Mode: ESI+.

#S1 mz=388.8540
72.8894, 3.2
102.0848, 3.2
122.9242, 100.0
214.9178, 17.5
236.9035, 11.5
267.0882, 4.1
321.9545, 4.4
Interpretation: Reads as inorganic or metal-containing ion. This scan alone may not settle the call. Confidence 0.70. It comes off at 1.1 min.

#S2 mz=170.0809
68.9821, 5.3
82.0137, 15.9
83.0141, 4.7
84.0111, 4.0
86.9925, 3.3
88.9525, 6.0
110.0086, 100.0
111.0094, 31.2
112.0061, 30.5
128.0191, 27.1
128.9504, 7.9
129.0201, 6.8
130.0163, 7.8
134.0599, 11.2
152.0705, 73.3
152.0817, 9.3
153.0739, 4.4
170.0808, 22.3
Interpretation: C8H12NO3+; most likely C8H11NO3 as [M+H]+. No structure assigned. Some main peaks are unassigned, so the spectrum may be mixed. It comes off at 1.1 min.

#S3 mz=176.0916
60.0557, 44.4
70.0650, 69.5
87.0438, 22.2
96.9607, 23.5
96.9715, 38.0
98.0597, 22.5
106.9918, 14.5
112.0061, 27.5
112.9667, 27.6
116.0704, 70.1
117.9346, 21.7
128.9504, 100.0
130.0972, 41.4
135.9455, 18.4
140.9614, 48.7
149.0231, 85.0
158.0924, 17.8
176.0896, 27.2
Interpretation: C7H14NO4+; most likely C7H13NO4 as [M+H]+. No structure assigned. Some main peaks are unassigned, so the spectrum may be mixed. It comes off at 1.1 min.

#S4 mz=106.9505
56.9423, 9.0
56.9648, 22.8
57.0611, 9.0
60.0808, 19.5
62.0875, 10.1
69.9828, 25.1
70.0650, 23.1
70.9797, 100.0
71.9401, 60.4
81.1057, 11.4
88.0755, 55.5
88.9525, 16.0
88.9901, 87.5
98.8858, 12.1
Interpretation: Unassigned. It comes off at 1.1 min.

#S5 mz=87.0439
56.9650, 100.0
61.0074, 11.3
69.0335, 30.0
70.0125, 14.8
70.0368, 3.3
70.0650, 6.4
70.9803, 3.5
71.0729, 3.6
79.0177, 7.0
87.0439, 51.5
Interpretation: Ion formula probably C4H7O2+. Some main peaks are unassigned, so the spectrum may be mixed. It comes off at 1.1 min.

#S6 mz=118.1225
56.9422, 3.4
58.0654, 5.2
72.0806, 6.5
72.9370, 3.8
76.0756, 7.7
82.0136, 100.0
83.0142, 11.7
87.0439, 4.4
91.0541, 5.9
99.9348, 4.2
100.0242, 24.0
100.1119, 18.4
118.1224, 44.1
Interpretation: Composition C6H16NO+; not identified further. Some main peaks are unassigned, so the spectrum may be mixed. It comes off at 1.1 min.

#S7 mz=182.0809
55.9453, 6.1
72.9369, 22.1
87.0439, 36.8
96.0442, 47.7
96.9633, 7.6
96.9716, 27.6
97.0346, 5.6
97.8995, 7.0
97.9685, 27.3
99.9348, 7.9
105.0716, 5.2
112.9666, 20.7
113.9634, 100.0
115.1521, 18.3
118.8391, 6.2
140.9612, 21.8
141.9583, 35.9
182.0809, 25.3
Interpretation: Ion formula probably C9H12NO3+. This ion alone may not settle the call. Some main peaks are unassigned, so the spectrum may be mixed. It comes off at 1.1 min.

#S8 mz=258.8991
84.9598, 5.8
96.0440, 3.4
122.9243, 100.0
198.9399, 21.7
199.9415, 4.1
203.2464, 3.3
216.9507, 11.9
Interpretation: Reads as inorganic or metal-containing ion. Confidence 0.80. It comes off at 1.2 min.

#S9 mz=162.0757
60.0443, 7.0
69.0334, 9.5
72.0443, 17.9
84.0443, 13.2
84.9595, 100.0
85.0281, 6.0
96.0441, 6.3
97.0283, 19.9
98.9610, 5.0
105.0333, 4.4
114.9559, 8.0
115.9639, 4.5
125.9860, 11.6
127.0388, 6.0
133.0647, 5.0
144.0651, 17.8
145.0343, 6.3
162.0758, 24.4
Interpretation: Composition C6H12NO4+; not identified further. Some main peaks are unassigned, so the spectrum may be mixed. It comes off at 1.2 min.

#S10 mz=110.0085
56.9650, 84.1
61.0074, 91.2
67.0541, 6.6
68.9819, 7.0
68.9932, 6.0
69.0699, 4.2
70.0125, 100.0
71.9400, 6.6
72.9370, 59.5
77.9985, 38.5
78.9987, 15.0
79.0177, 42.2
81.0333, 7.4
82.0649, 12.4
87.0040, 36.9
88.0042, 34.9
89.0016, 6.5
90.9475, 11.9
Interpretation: Unknown. It comes off at 1.2 min.

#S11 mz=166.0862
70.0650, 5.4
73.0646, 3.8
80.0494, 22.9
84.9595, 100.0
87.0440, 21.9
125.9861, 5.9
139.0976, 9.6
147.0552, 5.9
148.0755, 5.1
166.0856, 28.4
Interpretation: C9H12NO2+; most likely C9H11NO2 as [M+H]+. No structure assigned. Some main peaks are unassigned, so the spectrum may be mixed. It comes off at 1.2 min.

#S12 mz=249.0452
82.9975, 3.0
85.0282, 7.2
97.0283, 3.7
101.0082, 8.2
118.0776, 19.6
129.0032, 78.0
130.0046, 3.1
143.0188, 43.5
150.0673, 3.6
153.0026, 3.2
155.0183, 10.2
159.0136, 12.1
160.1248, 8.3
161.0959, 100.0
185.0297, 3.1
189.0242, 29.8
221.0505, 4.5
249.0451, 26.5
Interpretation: Precursor loses C2H4O2 to 189.0242. It comes off at 1.2 min.

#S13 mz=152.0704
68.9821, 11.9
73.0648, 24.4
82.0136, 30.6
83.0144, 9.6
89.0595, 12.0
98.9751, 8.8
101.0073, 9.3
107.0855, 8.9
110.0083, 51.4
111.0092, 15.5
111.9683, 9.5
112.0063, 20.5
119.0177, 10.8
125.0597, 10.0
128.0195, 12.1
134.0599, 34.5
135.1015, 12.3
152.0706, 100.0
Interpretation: C8H10NO2+; most likely C8H9NO2 as [M+H]+. No structure assigned. It comes off at 1.2 min.

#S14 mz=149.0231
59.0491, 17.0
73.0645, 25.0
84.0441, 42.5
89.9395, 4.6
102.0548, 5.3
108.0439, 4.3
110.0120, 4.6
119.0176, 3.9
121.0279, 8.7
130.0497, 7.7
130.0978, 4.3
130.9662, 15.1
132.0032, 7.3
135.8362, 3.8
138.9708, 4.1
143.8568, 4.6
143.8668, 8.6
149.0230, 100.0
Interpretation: Ion formula probably C8H5O3+. This scan alone may not settle the call. It comes off at 1.2 min.

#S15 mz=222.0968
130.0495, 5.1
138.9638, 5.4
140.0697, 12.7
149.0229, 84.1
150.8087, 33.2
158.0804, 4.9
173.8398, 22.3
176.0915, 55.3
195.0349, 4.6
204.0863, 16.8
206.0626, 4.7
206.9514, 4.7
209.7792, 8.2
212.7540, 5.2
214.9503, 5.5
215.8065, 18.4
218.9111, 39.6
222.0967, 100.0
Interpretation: C8H16NO6+; most likely C8H15NO6 as [M+H]+. No structure assigned. Some main peaks are unassigned, so the spectrum may be mixed. It comes off at 1.2 min.

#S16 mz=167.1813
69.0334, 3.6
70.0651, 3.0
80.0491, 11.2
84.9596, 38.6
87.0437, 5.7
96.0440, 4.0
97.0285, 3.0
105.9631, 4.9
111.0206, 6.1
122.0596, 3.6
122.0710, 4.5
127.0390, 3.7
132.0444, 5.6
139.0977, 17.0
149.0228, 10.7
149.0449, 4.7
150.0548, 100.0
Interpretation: Not annotated. It comes off at 1.3 min.

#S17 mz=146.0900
60.0558, 10.1
69.0334, 5.6 C4H5O+ (loss of CH7N3O)
85.0283, 10.2 C4H5O2+ (loss of CH7N3)
86.0599, 28.7 C4H8NO+ (loss of CH4N2O)
87.0439, 60.1 C4H7O2+ (loss of CH5N3)
88.0471, 3.0
97.0280, 2.5
100.0753, 4.1
104.0704, 10.6 C4H10NO2+ (loss of CH2N2)
111.0550, 4.3 C5H7N2O+ (loss of H2O + NH3)
128.0816, 13.5 C5H10N3O+ (loss of H2O)
146.0922, 100.0 precursor
Interpretation: Tentatively 4-guanidinobutanoic acid, NC(N)=NCCCC(=O)O or a related isomer (C5H11N3O2, [M+H]+). Confidence 0.66. It comes off at 1.3 min.
Candidates for C5H11N3O2 [M+H]+, with the chance of each: 4-guanidinobutanoic acid, NC(N)=NCCCC(=O)O: 38% | 4-(hydrazinylmethylideneamino)butanoic acid, NN=CNCCCC(=O)O: 11% | none of these: 51%

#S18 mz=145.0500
60.0557, 16.7
67.9332, 7.7
69.0334, 46.7 C4H5O+ (loss of C2H4O3)
70.0649, 7.5
81.0332, 6.5 C5H5O+ (loss of CH2O2 + H2O)
83.9721, 4.3
85.0282, 80.6 C4H5O2+ (loss of C2H4O2)
86.0598, 50.8
87.0438, 100.0 C4H7O2+ (loss of C2H2O2)
97.0282, 25.6 C5H5O2+ (loss of CH4O2)
99.0439, 12.4 C5H7O2+ (loss of CH2O2)
100.0753, 8.3
104.0703, 24.5
126.1152, 5.2
127.0387, 6.8 C6H7O3+ (loss of H2O)
128.0814, 20.5
137.8787, 5.6
141.0815, 24.7
Interpretation: Ion formula probably C6H9O4+. This scan alone may not settle the call. Confidence 0.85. It comes off at 1.3 min.

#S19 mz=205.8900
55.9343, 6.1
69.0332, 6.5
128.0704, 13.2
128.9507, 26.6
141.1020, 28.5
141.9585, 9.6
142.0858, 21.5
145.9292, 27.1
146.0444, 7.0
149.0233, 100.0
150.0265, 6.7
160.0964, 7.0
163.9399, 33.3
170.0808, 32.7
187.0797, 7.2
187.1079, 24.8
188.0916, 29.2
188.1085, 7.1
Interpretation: Unassigned. It comes off at 1.3 min.

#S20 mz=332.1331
108.0805, 100.0 C7H10N+
109.0838, 4.9
136.0756, 17.5 C8H10NO+
149.0598, 7.3 C9H9O2+
152.0704, 81.3 C8H10NO2+
153.0739, 5.9
170.0806, 15.2 C8H12NO3+
314.1224, 45.4 C14H20NO7+ (loss of H2O)
332.1332, 16.1 precursor
Interpretation: Tentatively Pyridoxine + O-Hex, Cc1ncc(COC2OC(CO)C(O)C(O)C2O)c(CO)c1O or a related isomer (C14H21NO8, [M+H]+). Likely class: Pyridines and derivatives. Confidence 0.67. It comes off at 1.3 min.
Candidates for C14H21NO8 [M+H]+, with the chance of each: Pyridoxine + O-Hex, Cc1ncc(COC2OC(CO)C(O)C(O)C2O)c(CO)c1O: 24% | Cc1ncc(COCC2OC(O)C(O)C(O)C2O)c(CO)c1O: 6% | Cc1ncc(COC2(CO)OC(CO)C(O)C2O)c(CO)c1O: 4% | none of these: 66%

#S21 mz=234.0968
69.0334, 11.0 C4H5O+
74.0600, 14.1 C3H8NO+
90.0549, 12.9 C3H8NO2+
97.0283, 25.9 C5H5O2+
102.0550, 14.9 C4H8NO2+
111.0440, 18.1 C6H7O2+
127.0383, 7.0 C6H7O3+
128.0707, 10.8 C6H10NO2+
143.0578, 17.6
155.0698, 36.8 C8H11O3+ (loss of CH5NO3)
168.0651, 11.2 C8H10NO3+ (loss of CH6O3)
170.0813, 23.4 C8H12NO3+ (loss of CH2O2 + H2O)
173.0808, 51.5 C8H13O4+ (loss of CH3NO2)
188.0918, 43.5 C8H14NO4+ (loss of CH2O2)
199.0969, 5.0
216.0862, 84.3 C9H14NO5+ (loss of H2O)
217.1069, 100.0
234.0979, 26.2 precursor
Interpretation: Composition C9H16NO6+; not identified further. Confidence 0.97. It comes off at 1.3 min.
Candidates for C9H15NO6 [M+H]+, with the chance of each: CC(O)C(C(=O)O)N1CC(O)CC1C(=O)O (in silico): 6% | 2-[[(1S)-1-carboxyethyl]amino]hexanedioic acid, CC(NC(CCCC(=O)O)C(=O)O)C(=O)O: 4% | none of these: 90%

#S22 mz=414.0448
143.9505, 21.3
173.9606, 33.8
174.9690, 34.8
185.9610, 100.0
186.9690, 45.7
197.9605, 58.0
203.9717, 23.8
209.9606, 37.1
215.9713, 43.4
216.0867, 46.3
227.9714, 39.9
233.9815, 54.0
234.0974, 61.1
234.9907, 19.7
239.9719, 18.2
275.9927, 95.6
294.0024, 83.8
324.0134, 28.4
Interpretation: Reads as inorganic or metal-containing ion. Confidence 0.80. It comes off at 1.3 min.

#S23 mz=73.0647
50.0694, 8.8
52.3967, 8.7
54.0873, 8.1
55.0544, 62.2 C4H7+ (loss of H2O)
56.0495, 11.6
60.6417, 10.4
63.2620, 9.0
73.0647, 100.0 precursor
Interpretation: C4H9O+; most likely C4H8O as [M+H]+. No structure assigned. Likely class: Organooxygen compounds. Confidence 0.83. It comes off at 1.3 min.
Candidates for C4H8O [M+H]+, with the chance of each: 2-methylpropanal, CC(C)C=O: 38% | Butanone, CCC(C)=O: 12% | Butanal, CCCC=O: 8% | none of these: 42%

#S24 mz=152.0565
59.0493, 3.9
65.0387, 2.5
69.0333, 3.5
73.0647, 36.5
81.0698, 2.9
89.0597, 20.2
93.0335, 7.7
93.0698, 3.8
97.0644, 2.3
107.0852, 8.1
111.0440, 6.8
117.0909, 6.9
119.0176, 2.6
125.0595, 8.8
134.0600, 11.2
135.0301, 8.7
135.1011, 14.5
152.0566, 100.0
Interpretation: Ion formula probably C5H6N5O+. It comes off at 1.3 min.

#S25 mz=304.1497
69.0698, 14.9 C5H9+
111.1166, 13.7 C8H15+
114.0549, 24.9 C5H8NO2+ from *CN1CCC1C(=O)O
141.1024, 6.2 C7H13N2O+
142.0865, 11.1 C7H12NO2+
157.0968, 3.1
185.0919, 100.0 C8H13N2O3+
186.0760, 34.3 C8H12NO4+ from *C(CCN1CCC1C(=O)O)C(=O)O
186.0934, 5.2
203.1029, 3.8
286.1396, 11.1 C12H20N3O5+ (loss of H2O)
287.1229, 4.2 C12H19N2O6+ (loss of NH3)
Interpretation: Likely Nicotianamine, NC(CCNC(CCN1CCC1C(=O)O)C(=O)O)C(=O)O (C12H21N3O6, [M+H]+). Confidence 0.72. It comes off at 1.3 min.
Candidates for C12H21N3O6 [M+H]+, with the chance of each: Nicotianamine, NC(CCNC(CCN1CCC1C(=O)O)C(=O)O)C(=O)O: 72% | none of these: 28%

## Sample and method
Listed for the study as a whole: Bacteria, Fungi
Instrument: Q Exactive Plus
Study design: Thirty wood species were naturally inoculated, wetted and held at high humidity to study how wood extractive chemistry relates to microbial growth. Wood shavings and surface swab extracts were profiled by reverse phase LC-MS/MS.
Sample: extract: 50% methanol soak; material: wood shavings extract; method: reverse phase LC-MS/MS, Q Exactive Plus
Study: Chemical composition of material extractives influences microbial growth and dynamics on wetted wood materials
Keywords: metabolomics, built environment, wood
